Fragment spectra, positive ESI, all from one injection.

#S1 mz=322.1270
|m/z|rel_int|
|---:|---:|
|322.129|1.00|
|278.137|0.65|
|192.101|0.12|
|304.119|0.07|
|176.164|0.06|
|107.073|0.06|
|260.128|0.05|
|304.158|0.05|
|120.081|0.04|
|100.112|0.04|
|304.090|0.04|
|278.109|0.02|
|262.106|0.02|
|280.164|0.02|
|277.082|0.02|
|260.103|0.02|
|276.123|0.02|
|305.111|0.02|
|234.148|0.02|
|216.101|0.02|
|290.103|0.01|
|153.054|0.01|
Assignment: Mass differences fit CO2 to 278.137. Tentative formulas, best first: C16H20NO6+ (60% of fragment height). The first would be C16H19NO6 as [M+H]+. Under C16H20NO6+: fragments: 278.137 C15H20NO4+, 260.128 C15H18NO3+, 192.101 C11H14NO2+, 120.081 C8H10N+, 100.112 C6H14N+. Eluted at 68 s.

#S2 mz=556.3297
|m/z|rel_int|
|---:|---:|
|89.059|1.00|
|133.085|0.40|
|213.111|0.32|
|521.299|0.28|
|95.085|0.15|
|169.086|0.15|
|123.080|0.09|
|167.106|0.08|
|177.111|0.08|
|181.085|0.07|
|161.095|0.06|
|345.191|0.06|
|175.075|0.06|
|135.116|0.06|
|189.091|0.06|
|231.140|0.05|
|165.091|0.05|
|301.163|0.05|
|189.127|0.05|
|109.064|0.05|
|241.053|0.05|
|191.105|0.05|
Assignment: Ion formula probably C25H50NO12+. Eluted at 408 s.
Peaks:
  89.059 C4H9O2+
  95.085 C7H11+
  109.064 C7H9O+
  123.080 C8H11O+
  133.085 C6H13O3+
  135.116 C10H15+
  161.095 C11H13O+
  165.091 C10H13O2+
  167.106 C10H15O2+
  169.086 C9H13O3+
  175.075 C11H11O2+
  177.111 C8H17O4+
  181.085 C10H13O3+
  189.091 C12H13O2+
  189.127 C13H17O+
  191.105 C12H15O2+
  213.111 C11H17O4+
  301.163 C15H25O6+

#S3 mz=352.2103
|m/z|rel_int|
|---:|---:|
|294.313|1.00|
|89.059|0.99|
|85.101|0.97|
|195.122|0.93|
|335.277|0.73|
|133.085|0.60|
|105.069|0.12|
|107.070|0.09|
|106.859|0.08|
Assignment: Ion formula probably C19H30NO5+. Eluted at 601 s.
Peaks:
  85.101 C6H13+
  105.069 C8H9+
  107.070 C4H11O3+
  195.122 C8H19O5+

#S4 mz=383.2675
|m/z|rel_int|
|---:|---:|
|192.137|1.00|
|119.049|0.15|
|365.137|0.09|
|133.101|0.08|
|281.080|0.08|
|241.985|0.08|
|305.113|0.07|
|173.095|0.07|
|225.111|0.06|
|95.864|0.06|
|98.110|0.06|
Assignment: Ion formula probably C24H35N2O2+. Eluted at 467 s.
Peaks:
  119.049 C8H7O+
  133.101 C10H13+
  173.095 C12H13O+
  192.137 C12H18NO+

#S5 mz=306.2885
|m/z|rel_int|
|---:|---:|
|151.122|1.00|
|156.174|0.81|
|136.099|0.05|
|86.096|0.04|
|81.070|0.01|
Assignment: Likely formula C19H35N3 ([M+H]+, ion C19H36N3+). Eluted at 456 s.
Peaks:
  86.096 C5H12N+
  151.122 C9H15N2+
  156.174 C10H22N+

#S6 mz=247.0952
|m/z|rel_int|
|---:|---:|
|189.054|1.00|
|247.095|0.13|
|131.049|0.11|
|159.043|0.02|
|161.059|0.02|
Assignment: [M+H]+ of C14H14O4; a weak lead is 7-methoxy-8-(3-oxobutyl)chromen-2-one, COc1ccc2ccc(=O)oc2c1CCC(C)=O or something close to it. Likely class: Coumarins and derivatives. Eluted at 419 s.
Candidates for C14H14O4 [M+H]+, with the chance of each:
  7-methoxy-8-(3-oxobutyl)chromen-2-one, COc1ccc2ccc(=O)oc2c1CCC(C)=O: 42%
  none of these: 58%
Peaks:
  131.049 C9H7O+
  189.054 C11H9O3+ (C3H6O lost)
  247.095 precursor

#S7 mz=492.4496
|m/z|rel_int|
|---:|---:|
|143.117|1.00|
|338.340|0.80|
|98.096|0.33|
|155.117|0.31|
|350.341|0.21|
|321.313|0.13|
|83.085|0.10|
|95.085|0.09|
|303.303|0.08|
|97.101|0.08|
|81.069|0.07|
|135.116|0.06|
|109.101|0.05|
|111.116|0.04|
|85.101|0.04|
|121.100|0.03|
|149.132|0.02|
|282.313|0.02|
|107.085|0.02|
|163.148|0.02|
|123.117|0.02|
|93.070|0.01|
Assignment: Tentative formulas, best first: C30H58N3O2+ (98% of fragment height). Under C30H58N3O2+: peaks explained: 350.341 C23H44NO+, 338.340 C22H44NO+, 321.313 C22H41O+, 303.303 C22H39+, 155.117 C8H15N2O+, 143.117 C7H15N2O+, 135.116 C10H15+, 109.101 C8H13+, 98.096 C6H12N+, 97.101 C7H13+, 95.085 C7H11+, 83.085 C6H11+, 81.069 C6H9+. Eluted at 673 s.

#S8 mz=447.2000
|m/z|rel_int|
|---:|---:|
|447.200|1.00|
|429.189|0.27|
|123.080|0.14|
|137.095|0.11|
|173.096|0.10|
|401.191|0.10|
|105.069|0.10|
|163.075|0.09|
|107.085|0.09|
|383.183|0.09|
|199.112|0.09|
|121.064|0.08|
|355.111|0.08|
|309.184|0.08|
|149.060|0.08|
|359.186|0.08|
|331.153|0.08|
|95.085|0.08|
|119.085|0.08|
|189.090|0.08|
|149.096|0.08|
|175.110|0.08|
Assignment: Ion formula probably C24H31O8+. Eluted at 432 s.
Peaks:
  95.085 C7H11+
  105.069 C8H9+
  107.085 C8H11+
  119.085 C9H11+
  121.064 C8H9O+
  123.080 C8H11O+
  137.095 C9H13O+
  149.060 C9H9O2+
  149.096 C10H13O+
  163.075 C10H11O2+
  173.096 C12H13O+
  175.110 C12H15O+
  189.090 C12H13O2+
  199.112 C14H15O+
  309.184 C21H25O2+
  331.153 C19H23O5+
  383.183 C23H27O5+ (CH2O2 + H2O lost)
  429.189 C24H29O7+ (H2O lost)
  447.200 precursor

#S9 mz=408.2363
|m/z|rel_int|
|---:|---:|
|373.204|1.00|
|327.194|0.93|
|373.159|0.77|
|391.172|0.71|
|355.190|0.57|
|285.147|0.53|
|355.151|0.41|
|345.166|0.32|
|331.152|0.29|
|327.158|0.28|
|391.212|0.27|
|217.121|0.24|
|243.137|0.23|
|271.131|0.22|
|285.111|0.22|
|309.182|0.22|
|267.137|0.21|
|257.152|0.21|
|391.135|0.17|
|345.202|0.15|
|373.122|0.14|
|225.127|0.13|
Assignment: Likely formula C22H30O6 ([M+NH4]+, ion C22H34NO6+). Eluted at 398 s.

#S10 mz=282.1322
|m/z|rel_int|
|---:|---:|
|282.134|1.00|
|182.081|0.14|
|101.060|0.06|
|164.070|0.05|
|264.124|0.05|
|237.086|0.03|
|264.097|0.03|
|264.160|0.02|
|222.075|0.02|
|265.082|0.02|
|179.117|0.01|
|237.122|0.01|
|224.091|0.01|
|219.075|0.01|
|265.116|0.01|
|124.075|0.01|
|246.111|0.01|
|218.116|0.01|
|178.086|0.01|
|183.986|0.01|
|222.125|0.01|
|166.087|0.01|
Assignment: Likely formula C14H19NO5 ([M+H]+, ion C14H20NO5+). Eluted at 58 s.
Peaks:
  101.060 C5H9O2+
  124.075 C7H10NO+
  164.070 C9H10NO2+
  178.086 C10H12NO2+
  182.081 C9H12NO3+
  218.116 C13H16NO2+ (CH2O2 + H2O lost)
  222.075 C11H12NO4+ (C3H8O lost)
  224.091 C11H14NO4+ (C3H6O lost)
  246.111 C14H16NO3+ (2 H2O lost)
  282.134 precursor

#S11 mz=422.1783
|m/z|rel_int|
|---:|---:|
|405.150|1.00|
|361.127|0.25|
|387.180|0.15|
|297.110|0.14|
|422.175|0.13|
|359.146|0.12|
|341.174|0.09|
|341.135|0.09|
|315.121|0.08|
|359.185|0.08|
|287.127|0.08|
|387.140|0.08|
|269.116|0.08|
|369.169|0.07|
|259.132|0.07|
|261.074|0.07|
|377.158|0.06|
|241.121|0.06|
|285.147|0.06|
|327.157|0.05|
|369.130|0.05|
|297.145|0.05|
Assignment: Tentative formulas, best first: C22H29FNO4S+ (78% of fragment height). Eluted at 402 s.

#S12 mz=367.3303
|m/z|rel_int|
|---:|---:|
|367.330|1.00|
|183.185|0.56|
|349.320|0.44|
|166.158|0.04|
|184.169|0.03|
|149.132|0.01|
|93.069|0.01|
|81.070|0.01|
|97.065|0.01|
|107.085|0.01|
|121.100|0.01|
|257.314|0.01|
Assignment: Likely 1,13-diazacyclotetracosane-2,14-dione, O=C1CCCCCCCCCCNC(=O)CCCCCCCCCCN1 (C22H42N2O2, [M+H]+). Likely class: Lactams. Eluted at 567 s.
Candidates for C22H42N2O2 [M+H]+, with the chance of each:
  1,13-diazacyclotetracosane-2,14-dione, O=C1CCCCCCCCCCNC(=O)CCCCCCCCCCN1: 77%
  none of these: 23%
Peaks:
  166.158 C11H20N+
  183.185 C11H23N2+
  184.169 C11H22NO+
  349.320 C22H41N2O+ (H2O lost)
  367.330 precursor

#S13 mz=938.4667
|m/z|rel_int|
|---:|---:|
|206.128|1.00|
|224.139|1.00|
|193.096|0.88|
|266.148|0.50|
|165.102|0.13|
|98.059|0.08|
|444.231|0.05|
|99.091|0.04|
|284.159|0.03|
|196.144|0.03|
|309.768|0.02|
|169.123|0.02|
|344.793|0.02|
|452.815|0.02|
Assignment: Small ions: 165.102 C9H13N2O+, 98.059 C5H8NO+. Eluted at 221 s.

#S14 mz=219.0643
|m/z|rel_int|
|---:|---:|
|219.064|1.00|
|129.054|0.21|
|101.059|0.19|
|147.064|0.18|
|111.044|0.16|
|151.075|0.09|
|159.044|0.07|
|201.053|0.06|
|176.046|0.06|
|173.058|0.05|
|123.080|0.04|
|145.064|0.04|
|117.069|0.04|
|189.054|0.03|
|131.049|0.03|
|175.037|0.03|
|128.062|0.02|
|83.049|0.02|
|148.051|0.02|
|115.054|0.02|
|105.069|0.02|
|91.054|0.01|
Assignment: The ion is C12H11O4+. Eluted at 253 s.
Peaks:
  83.049 C5H7O+
  91.054 C7H7+
  105.069 C8H9+
  111.044 C6H7O2+
  115.054 C9H7+
  117.069 C9H9+
  128.062 C10H8+•
  131.049 C9H7O+ (C3H4O3 lost)
  145.064 C10H9O+ (C2H2O3 lost)
  159.044 C10H7O2+ (C2H4O2 lost)
  173.058 C11H9O2+ (CH2O2 lost)
  175.037 C10H7O3+ (C2H4O lost)
  176.046 C10H8O3+•
  189.054 C11H9O3+ (CH2O lost)
  201.053 C12H9O3+ (H2O lost)
  219.064 precursor

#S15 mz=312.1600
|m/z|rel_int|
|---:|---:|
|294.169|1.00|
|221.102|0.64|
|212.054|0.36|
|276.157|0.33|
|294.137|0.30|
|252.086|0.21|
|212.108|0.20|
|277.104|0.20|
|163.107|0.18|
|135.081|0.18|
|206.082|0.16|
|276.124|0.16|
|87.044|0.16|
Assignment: Small ions: 87.044 C4H7O2+. Eluted at 149 s.

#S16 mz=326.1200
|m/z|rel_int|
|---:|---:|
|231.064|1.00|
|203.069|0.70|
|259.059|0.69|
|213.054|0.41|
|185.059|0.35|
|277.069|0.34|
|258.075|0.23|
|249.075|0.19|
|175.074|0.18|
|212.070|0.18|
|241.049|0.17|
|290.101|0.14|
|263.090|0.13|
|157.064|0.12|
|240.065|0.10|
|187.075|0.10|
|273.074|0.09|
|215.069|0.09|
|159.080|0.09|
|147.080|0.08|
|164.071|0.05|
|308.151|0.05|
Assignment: Ion formula probably C13H21NNaO7+. This ion alone may not settle the call. Eluted at 179 s.
Peaks:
  147.080 C10H11O+
  157.064 C11H9O+
  159.080 C11H11O+
  164.071 C9H10NO2+
  175.074 C11H11O2+
  185.059 C12H9O2+
  187.075 C12H11O2+
  203.069 C12H11O3+
  231.064 C13H11O4+ (H10NNaO3 lost)
  249.075 C13H13O5+ (H8NNaO2 lost)

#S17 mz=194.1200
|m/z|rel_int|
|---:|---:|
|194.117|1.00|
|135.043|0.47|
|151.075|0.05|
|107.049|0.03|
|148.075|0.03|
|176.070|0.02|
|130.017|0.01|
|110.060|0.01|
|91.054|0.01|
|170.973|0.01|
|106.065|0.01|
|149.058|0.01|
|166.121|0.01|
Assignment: No annotation. Eluted at 214 s.

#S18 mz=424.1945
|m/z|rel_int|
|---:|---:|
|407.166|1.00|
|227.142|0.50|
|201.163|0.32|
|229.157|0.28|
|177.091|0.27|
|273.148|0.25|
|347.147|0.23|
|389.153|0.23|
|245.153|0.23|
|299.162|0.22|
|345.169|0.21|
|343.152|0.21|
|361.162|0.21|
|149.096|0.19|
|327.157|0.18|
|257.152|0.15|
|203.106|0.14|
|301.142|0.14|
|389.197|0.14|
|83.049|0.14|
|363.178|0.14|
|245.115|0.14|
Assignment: Ion formula probably C21H30NO8+. Eluted at 473 s.
Peaks:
  83.049 C5H7O+
  149.096 C10H13O+
  177.091 C11H13O2+
  201.163 C15H21+
  203.106 C13H15O2+
  227.142 C16H19O+
  229.157 C16H21O+
  245.115 C15H17O3+
  245.153 C16H21O2+
  257.152 C17H21O2+
  273.148 C17H21O3+
  299.162 C19H23O3+
  301.142 C18H21O4+
  327.157 C20H23O4+ (CH7NO4 lost)
  343.152 C20H23O5+ (CH7NO3 lost)
  345.169 C20H25O5+ (CH5NO3 lost)
  347.147 C19H23O6+ (C2H7NO2 lost)
  361.162 C20H25O6+ (CH5NO2 lost)
  363.178 C20H27O6+ (CH3NO2 lost)

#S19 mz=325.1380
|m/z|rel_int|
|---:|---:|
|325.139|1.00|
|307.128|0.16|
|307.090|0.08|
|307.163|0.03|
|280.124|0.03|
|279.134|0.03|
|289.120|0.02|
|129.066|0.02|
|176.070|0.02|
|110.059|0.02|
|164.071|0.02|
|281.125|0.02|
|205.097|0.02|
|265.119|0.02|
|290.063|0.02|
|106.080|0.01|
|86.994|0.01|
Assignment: Ion formula probably C15H21N2O6+. Eluted at 73 s.
Candidates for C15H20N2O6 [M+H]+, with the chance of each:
  Quinoxalinedione + 2Methyl +, Cc1cc2[nH]c(=O)c(=O)n(CC(O)C(O)C(O)CO)c2cc1C: 15%
  none of these: 85%
Peaks:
  110.059 C6H8NO+
  129.066 C5H9N2O2+
  164.071 C9H10NO2+
  176.070 C10H10NO2+
  205.097 C11H13N2O2+
  279.134 C14H19N2O4+ (CH2O2 lost)
  281.125 C14H19NO5+•
  307.128 C15H19N2O5+ (H2O lost)
  325.139 precursor

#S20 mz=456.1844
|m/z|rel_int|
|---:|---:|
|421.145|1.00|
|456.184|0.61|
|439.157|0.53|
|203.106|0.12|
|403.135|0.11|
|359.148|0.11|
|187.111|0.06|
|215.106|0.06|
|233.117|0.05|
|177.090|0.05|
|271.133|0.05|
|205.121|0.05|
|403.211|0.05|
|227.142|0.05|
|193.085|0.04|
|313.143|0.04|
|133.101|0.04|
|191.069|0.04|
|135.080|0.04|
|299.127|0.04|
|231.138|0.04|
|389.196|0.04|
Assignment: Ion formula probably C21H30NO10+. Eluted at 455 s.

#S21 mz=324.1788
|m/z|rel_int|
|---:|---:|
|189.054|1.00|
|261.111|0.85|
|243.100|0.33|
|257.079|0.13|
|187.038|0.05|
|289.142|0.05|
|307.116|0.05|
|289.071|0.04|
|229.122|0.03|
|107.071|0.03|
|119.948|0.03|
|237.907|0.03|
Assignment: Likely formula C17H22O5 ([M+NH4]+, ion C17H26NO5+). Eluted at 345 s.
Candidates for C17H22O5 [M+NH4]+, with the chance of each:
  CCOC(C)(C)C(O)Cc1c(OC)ccc2ccc(=O)oc12: 39%
  8-(2-ethoxy-3-hydroxy-3-methylbutyl)-7-methoxychromen-2-one, CCOC(Cc1c(OC)ccc2ccc(=O)oc12)C(C)(C)O: 4%
  none of these: 57%
Peaks:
  243.100 C15H15O3+ (C2H11NO2 lost)
  261.111 C15H17O4+ (C2H9NO lost)
  289.142 C17H21O4+ (H2O + NH3 lost)

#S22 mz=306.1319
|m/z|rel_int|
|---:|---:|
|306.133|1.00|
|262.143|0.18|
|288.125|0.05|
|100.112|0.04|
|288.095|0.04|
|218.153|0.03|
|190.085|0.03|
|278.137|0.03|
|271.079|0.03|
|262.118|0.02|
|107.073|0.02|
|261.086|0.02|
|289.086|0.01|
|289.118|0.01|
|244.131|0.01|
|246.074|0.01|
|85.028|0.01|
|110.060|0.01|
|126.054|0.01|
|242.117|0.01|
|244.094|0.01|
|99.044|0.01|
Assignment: Ion formula probably C16H20NO5+. Eluted at 69 s.
Peaks:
  85.028 C4H5O2+
  99.044 C5H7O2+
  100.112 C6H14N+
  110.060 C6H8NO+
  126.054 C6H8NO2+
  190.085 C11H12NO2+
  218.153 C14H20NO+ (C2O4 lost)
  242.117 C15H16NO2+ (CH2O2 + H2O lost)
  246.074 C13H12NO4+ (C3H8O lost)
  262.143 C15H20NO3+ (CO2 lost)
  278.137 C15H20NO4+ (CO lost)
  306.133 precursor

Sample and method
Source given for the study: environmental samples
Mass spectrometer: Q Exactive
Study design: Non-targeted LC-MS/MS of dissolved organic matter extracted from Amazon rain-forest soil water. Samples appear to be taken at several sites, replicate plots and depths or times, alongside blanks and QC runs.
Sample: method: C18 reverse phase, positive mode, Q Exactive; setting: Amazon rain-forest soil; material: soil dissolved organic matter; extract: solid phase extraction (PPL), methanol
Data set: Soil DOM
